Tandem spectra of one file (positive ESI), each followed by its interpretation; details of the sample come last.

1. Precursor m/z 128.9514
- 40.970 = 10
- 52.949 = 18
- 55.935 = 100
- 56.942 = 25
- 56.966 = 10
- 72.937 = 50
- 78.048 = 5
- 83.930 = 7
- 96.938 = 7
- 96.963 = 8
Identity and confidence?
Reads as inorganic or metal-containing ion.

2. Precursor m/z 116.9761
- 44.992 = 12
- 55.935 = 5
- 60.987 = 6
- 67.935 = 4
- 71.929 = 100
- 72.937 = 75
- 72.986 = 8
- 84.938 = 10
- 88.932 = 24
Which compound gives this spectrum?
Reads as inorganic or metal-containing ion.

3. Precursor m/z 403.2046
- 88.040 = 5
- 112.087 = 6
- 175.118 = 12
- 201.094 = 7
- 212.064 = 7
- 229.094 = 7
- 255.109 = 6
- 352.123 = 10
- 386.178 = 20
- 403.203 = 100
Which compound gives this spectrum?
Precursor loses NH3 to 386.178.

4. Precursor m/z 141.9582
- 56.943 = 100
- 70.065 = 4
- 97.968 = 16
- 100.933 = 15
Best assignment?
Reads as inorganic or metal-containing ion.

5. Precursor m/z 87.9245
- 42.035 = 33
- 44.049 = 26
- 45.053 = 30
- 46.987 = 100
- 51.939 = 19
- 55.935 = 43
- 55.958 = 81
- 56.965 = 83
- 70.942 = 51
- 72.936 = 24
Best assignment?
Reads as inorganic or metal-containing ion.

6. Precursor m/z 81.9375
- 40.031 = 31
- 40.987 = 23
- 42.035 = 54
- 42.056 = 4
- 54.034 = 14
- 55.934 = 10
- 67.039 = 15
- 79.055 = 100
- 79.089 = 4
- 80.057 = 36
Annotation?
No confident match or formula.

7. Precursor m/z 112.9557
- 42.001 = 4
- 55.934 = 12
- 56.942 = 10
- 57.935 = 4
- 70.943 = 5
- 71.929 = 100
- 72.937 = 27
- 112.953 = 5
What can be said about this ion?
Reads as inorganic or metal-containing ion.

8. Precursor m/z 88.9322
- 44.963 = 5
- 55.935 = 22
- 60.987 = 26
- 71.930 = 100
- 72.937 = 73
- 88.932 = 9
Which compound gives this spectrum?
Reads as inorganic or metal-containing ion.

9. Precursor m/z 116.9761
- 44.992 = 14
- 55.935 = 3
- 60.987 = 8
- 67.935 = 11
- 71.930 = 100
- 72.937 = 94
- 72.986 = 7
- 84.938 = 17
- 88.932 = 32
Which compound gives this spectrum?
Reads as inorganic or metal-containing ion.

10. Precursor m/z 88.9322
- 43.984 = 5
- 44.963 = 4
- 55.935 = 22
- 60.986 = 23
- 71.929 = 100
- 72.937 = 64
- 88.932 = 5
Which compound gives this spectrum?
Reads as inorganic or metal-containing ion.

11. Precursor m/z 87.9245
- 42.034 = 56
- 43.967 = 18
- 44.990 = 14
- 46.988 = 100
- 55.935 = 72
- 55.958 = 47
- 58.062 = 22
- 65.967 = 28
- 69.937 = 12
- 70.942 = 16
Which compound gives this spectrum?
Reads as inorganic or metal-containing ion.

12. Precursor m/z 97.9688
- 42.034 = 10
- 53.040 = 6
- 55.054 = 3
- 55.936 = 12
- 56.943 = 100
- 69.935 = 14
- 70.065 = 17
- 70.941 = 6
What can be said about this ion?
Reads as inorganic or metal-containing ion.

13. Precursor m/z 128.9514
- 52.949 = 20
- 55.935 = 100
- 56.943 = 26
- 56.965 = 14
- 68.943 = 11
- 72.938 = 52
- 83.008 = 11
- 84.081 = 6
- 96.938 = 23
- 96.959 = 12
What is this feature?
Reads as inorganic or metal-containing ion.

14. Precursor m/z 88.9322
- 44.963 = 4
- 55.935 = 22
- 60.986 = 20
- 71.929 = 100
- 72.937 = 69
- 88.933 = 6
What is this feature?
Reads as inorganic or metal-containing ion.

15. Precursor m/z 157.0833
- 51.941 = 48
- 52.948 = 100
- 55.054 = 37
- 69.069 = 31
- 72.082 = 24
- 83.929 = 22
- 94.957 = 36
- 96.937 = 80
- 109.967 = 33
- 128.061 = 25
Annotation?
No confident match or formula.

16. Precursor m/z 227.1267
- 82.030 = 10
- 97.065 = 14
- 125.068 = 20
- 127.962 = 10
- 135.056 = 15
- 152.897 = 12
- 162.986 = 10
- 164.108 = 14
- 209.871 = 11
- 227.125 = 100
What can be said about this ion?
Low-mass fragments fit 97.065 C6H9O+.

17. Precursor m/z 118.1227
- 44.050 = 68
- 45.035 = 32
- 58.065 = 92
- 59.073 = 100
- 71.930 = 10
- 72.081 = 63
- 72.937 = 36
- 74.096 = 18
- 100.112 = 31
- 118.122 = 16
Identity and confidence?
[M+H]+ of C6H15NO, probably N,N-Diethylethanolamine, CCN(CC)CCO. Class: Organonitrogen compounds.
Candidates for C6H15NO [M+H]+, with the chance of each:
N,N-Diethylethanolamine, CCN(CC)CCO (79%)
other (21%)

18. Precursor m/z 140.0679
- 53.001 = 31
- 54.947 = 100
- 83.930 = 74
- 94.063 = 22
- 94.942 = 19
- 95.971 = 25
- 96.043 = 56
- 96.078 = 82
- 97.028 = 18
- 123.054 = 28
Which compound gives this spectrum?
Tentative composition C5H11NNaO2+. The call may need more than this one scan. Some main peaks are unassigned, so the spectrum may be mixed.

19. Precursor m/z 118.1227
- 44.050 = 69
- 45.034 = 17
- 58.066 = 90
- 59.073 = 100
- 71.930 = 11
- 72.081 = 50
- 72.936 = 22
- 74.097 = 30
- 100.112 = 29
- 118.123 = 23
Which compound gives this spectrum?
[M+H]+ of C6H15NO, probably N,N-Diethylethanolamine, CCN(CC)CCO. Class: Organonitrogen compounds.
Candidates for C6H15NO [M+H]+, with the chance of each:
N,N-Diethylethanolamine, CCN(CC)CCO (79%)
other (21%)

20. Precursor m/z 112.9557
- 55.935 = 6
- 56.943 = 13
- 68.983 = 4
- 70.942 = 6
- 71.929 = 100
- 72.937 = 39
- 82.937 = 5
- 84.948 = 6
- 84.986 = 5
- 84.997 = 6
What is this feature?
Reads as inorganic or metal-containing ion.

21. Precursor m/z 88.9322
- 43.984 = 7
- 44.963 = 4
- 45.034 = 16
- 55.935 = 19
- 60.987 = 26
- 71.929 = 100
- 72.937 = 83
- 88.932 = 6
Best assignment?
Reads as inorganic or metal-containing ion.

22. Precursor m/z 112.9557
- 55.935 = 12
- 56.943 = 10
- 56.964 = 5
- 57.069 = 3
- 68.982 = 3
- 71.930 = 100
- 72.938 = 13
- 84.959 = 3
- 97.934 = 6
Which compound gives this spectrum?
Reads as inorganic or metal-containing ion.

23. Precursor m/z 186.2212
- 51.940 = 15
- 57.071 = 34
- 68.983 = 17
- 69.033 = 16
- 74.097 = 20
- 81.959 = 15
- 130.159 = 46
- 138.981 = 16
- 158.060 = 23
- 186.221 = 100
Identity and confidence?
The ion is C12H28N+.

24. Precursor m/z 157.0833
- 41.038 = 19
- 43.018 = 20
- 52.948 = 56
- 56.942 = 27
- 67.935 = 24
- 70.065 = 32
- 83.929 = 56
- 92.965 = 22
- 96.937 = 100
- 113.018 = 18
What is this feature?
No annotation.

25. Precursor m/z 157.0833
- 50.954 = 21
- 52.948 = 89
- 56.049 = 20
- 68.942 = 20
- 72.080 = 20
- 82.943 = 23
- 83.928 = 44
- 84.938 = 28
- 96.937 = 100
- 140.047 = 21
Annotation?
Unassigned.

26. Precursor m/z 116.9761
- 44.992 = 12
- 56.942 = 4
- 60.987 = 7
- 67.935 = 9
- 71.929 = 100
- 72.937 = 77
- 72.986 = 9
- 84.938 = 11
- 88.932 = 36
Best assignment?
Reads as inorganic or metal-containing ion.

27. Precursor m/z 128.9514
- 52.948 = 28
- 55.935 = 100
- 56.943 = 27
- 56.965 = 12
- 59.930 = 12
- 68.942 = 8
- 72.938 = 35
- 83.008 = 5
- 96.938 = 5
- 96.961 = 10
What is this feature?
Reads as inorganic or metal-containing ion.

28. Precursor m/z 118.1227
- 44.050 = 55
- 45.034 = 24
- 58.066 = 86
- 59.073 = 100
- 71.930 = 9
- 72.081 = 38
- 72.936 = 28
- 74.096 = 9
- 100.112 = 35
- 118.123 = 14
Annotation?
Peaks explained: 100.112 C6H14N+, 72.081 C4H10N+, 58.066 C3H8N+, 44.050 C2H6N+. [M+H]+ of C6H15NO, probably N,N-Diethylethanolamine, CCN(CC)CCO. Class: Organonitrogen compounds.
Candidates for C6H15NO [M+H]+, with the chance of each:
N,N-Diethylethanolamine, CCN(CC)CCO (78%)
other (22%)

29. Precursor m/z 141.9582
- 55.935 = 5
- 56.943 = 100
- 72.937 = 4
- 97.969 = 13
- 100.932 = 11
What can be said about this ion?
Reads as inorganic or metal-containing ion.

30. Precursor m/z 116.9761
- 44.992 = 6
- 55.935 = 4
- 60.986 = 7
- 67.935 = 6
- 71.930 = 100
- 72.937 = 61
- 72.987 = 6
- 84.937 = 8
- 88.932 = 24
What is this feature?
Reads as inorganic or metal-containing ion.

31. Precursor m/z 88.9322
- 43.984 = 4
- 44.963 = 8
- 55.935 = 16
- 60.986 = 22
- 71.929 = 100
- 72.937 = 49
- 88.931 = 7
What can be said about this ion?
Reads as inorganic or metal-containing ion.

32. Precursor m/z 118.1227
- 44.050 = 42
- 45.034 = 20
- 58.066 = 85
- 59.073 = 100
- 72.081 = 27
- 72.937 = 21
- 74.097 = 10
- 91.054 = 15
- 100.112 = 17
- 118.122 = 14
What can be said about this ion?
[M+H]+ of C6H15NO, probably N,N-Diethylethanolamine, CCN(CC)CCO. Class: Organonitrogen compounds.
Candidates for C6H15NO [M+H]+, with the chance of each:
N,N-Diethylethanolamine, CCN(CC)CCO (78%)
other (22%)

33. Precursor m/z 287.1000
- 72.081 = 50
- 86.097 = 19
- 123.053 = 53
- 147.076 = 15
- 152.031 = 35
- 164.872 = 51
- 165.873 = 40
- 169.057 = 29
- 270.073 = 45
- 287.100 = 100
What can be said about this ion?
[M+Na]+ of C13H16N2O4; a weak lead is Phenylacetylglutamine, NC(=O)CCC(NC(=O)Cc1ccccc1)C(=O)O or something close to it. Class: Carboxylic acids and derivatives.
Candidates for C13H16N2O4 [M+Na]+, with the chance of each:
Phenylacetylglutamine, NC(=O)CCC(NC(=O)Cc1ccccc1)C(=O)O (26%)
Phenylacetylisoglutamine, NC(=O)C(CCC(=O)O)NC(=O)Cc1ccccc1 (5%)
other (69%)

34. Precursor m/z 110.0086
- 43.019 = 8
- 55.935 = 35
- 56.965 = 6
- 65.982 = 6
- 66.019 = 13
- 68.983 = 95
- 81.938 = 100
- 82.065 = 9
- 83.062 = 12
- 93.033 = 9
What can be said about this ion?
Reads as inorganic or metal-containing ion.

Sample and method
Source: Homo sapiens
MS platform: 6545 Q-TOF LC/MS
Dataset: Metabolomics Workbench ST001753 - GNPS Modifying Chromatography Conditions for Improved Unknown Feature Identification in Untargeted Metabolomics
Tags: GNPS
Accession: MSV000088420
